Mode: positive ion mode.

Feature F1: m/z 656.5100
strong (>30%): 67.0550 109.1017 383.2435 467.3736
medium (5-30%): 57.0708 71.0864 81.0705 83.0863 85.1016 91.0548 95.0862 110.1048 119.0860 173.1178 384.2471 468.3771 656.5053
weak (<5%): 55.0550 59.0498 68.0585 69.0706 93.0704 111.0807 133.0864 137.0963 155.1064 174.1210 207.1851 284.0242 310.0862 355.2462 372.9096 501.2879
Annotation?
Ion C37H70NO8+, likely [M+NH4]+ of C37H66O8; structure open. (p = 0.93). Retention time: 24.1 min.
Peak formulas, by exact mass: m/z 57.0708 C4H9+; m/z 67.0550 C5H7+; m/z 71.0864 C5H11+; m/z 81.0705 C6H9+; m/z 83.0863 C6H11+; m/z 85.1016 C6H13+; m/z 91.0548 C7H7+; m/z 95.0862 C7H11+; m/z 109.1017 C8H13+; m/z 119.0860 C9H11+; m/z 173.1178 C9H17O3+; m/z 383.2435 C21H35O6+; m/z 656.5053 C37H70NO8+ (precursor)

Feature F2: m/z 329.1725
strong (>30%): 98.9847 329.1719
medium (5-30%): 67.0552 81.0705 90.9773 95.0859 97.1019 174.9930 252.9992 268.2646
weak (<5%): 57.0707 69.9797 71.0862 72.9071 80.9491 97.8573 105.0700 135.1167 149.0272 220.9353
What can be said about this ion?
By mass alone: 97.1019 C7H13+, 95.0859 C7H11+, 81.0705 C6H9+. Ranked ion formulas (unconfirmed): C13H30O7P+ 0.46. Retention time: 23.7 min.

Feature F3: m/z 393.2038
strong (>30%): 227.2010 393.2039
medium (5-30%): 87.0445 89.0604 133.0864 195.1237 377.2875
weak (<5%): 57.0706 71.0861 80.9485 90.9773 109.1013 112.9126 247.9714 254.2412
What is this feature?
Ranked ion formulas (unconfirmed): C18H34O7P+ 0.62. If right, neutral C18H33O7P, [M+H]+. If C18H34O7P+: peaks explained: 227.2010 C14H27O2+, 133.0864 C6H13O3+, 109.1013 C8H13+, 89.0604 C4H9O2+, 87.0445 C4H7O2+, 71.0861 C5H11+, 57.0706 C4H9+. Retention time: 23.8 min.

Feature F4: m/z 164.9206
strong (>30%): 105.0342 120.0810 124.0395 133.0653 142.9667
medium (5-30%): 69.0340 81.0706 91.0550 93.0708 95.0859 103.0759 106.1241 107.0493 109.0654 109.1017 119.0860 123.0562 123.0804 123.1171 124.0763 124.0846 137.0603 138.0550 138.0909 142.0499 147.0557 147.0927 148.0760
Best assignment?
Not annotated. Retention time: 23.6 min.

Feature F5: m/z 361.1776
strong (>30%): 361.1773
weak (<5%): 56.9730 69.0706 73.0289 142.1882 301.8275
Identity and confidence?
Ion C22H26NaO3+, likely [M+Na]+ of C22H26O3; structure open. This ion alone may not settle the call. (p = 0.80). Retention time: 23.8 min.
Peak formulas, by exact mass: m/z 69.0706 C5H9+; m/z 73.0289 C3H5O2+; m/z 361.1773 C22H26NaO3+ (precursor)

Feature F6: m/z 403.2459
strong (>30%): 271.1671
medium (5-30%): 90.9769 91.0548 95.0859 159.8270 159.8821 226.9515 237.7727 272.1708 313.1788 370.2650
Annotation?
By mass alone: 95.0859 C7H11+, 91.0548 C7H7+. Retention time: 23.7 min.

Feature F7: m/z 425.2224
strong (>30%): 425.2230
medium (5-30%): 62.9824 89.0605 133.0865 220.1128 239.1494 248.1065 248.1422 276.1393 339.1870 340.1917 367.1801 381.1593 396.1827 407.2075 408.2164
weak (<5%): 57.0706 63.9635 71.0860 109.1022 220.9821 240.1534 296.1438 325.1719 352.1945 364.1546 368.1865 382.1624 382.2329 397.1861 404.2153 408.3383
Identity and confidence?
By mass alone: 133.0865 C6H13O3+, 89.0605 C4H9O2+, 71.0860 C5H11+. Retention time: 23.6 min.

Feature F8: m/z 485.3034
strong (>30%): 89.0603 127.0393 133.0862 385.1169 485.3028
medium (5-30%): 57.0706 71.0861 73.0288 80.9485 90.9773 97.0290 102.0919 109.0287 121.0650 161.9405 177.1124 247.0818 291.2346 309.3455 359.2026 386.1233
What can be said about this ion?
By mass alone: 133.0862 C6H13O3+, 127.0393 C6H7O3+, 121.0650 C8H9O+, 109.0287 C6H5O2+, 102.0919 C5H12NO+, 97.0290 C5H5O2+, 89.0603 C4H9O2+, 73.0288 C3H5O2+, 71.0861 C5H11+. Retention time: 23.9 min.

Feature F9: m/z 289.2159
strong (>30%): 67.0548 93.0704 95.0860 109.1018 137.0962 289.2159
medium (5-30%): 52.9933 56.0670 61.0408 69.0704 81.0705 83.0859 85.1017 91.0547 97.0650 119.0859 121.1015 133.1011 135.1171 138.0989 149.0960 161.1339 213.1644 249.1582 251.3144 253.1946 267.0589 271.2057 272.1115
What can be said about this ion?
Tentative composition C19H29O2+. (p = 0.87). Retention time: 23.5 min.
Peak formulas, by exact mass: m/z 67.0548 C5H7+; m/z 69.0704 C5H9+; m/z 81.0705 C6H9+; m/z 83.0859 C6H11+; m/z 85.1017 C6H13+; m/z 91.0547 C7H7+; m/z 93.0704 C7H9+; m/z 95.0860 C7H11+; m/z 97.0650 C6H9O+; m/z 109.1018 C8H13+; m/z 119.0859 C9H11+; m/z 121.1015 C9H13+; m/z 133.1011 C10H13+; m/z 135.1171 C10H15+; m/z 137.0962 C9H13O+; m/z 149.0960 C10H13O+; m/z 161.1339 C12H17+; m/z 213.1644 C16H21+; m/z 289.2159 C19H29O2+ (precursor)

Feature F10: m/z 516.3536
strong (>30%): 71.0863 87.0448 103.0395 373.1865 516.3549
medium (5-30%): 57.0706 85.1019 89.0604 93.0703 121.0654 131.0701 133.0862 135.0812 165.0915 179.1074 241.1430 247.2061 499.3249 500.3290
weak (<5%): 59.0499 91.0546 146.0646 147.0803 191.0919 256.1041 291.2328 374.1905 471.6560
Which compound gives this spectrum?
[M+NH4]+ of C27H46O8; a weak lead is CCCCCCCCCc1ccc(OCCOCCOCCOCCOCCOCC(=O)O)cc1 or something close to it. (p = 0.52). Retention time: 23.7 min.
Peak formulas, by exact mass: m/z 57.0706 C4H9+; m/z 59.0499 C3H7O+; m/z 71.0863 C5H11+; m/z 85.1019 C6H13+; m/z 87.0448 C4H7O2+; m/z 93.0703 C7H9+; m/z 103.0395 C4H7O3+; m/z 121.0654 C8H9O+; m/z 131.0701 C6H11O3+; m/z 135.0812 C9H11O+; m/z 147.0803 C10H11O+; m/z 165.0915 C10H13O2+; m/z 179.1074 C11H15O2+; m/z 247.2061 C17H27O+; m/z 256.1041 C8H18NO8+; m/z 291.2328 C19H31O2+; m/z 373.1865 C18H29O8+; m/z 516.3549 C27H50NO8+ (precursor)
Possible structures for C27H46O8 [M+NH4]+ (probability): CCCCCCCCCc1ccc(OCCOCCOCCOCCOCCOCC(=O)O)cc1, p=0.42; CCC(C)CCC(CC)c1ccc(OCCOCCOCCOCCOCCOCC(=O)O)cc1, p=0.08; not listed, p=0.50

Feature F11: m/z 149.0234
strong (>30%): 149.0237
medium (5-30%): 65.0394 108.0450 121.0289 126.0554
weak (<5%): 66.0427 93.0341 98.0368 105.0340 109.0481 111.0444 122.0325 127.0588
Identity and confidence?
The ion is C8H5O3+. May be an in-source fragment. Retention time: 23.6 min.

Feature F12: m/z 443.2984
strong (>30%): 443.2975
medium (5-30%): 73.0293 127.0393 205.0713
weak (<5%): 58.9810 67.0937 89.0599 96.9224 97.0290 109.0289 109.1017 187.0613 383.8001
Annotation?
Ion C22H44NaO7+, likely [M+Na]+ of C22H44O7; structure open. This ion alone may not settle the call. (p = 0.78). Retention time: 23.6 min.
Peak formulas, by exact mass: m/z 73.0293 C3H5O2+; m/z 89.0599 C4H9O2+; m/z 97.0290 C5H5O2+; m/z 109.0289 C6H5O2+; m/z 109.1017 C8H13+; m/z 127.0393 C6H7O3+; m/z 187.0613 C8H11O5+; m/z 205.0713 C8H13O6+; m/z 443.2975 C22H44NaO7+ (precursor)

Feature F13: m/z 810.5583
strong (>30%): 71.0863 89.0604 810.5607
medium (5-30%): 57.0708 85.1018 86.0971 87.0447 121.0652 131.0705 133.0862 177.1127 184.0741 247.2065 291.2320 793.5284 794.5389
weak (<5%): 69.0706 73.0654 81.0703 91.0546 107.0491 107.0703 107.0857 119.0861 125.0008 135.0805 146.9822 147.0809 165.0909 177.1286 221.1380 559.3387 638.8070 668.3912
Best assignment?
By mass alone: 133.0862 C6H13O3+, 131.0705 C6H11O3+, 121.0652 C8H9O+, 119.0861 C9H11+, 91.0546 C7H7+, 89.0604 C4H9O2+, 87.0447 C4H7O2+, 86.0971 C5H12N+, 85.1018 C6H13+, 73.0654 C4H9O+. Retention time: 23.6 min.

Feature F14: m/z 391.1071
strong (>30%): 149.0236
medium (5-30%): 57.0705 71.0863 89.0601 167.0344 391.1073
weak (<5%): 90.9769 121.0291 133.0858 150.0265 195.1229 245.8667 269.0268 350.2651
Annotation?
The ion is C21H21NaO4P+. This ion alone may not settle the call. Retention time: 24.1 min.

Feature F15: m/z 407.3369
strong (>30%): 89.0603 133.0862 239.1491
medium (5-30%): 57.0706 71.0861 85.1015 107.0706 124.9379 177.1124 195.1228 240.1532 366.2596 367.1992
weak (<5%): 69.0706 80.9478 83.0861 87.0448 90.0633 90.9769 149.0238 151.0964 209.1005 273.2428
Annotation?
[M+H]+ of C22H46O6; a weak lead is Laureth-5, CCCCCCCCCCCCOCCOCCOCCOCCOCCO or something close to it. (p = 0.60). Retention time: 24.2 min.
Peak formulas, by exact mass: m/z 57.0706 C4H9+; m/z 71.0861 C5H11+; m/z 85.1015 C6H13+; m/z 107.0706 C4H11O3+; m/z 195.1228 C8H19O5+; m/z 239.1491 C10H23O6+
Possible structures for C22H46O6 [M+H]+ (probability): Laureth-5, CCCCCCCCCCCCOCCOCCOCCOCCOCCO, p=0.60; CCCCCCCCC(C)CCOCCOCCOCCOCCOCCO, p=0.04; CCCCCCC(C)CCCCOCCOCCOCCOCCOCCO, p=0.03; not listed, p=0.33

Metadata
Sample origin: Cyrtopodium glutiniferum
Mass spectrometer: Q Exactive Plus
Preparation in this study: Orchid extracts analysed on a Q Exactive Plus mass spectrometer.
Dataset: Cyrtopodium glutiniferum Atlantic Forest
